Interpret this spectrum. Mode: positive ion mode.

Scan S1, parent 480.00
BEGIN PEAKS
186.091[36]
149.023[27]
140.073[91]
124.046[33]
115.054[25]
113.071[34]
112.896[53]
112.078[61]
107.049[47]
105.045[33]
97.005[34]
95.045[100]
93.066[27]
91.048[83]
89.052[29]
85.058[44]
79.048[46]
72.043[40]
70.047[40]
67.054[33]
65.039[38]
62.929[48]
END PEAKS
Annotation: Reads as inorganic or metal-containing ion. A better scan would help confirm this. RT 145 s.

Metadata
Source given for the study: Water
Method: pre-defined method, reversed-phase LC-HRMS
Material: river water passive sampler extract
MassIVE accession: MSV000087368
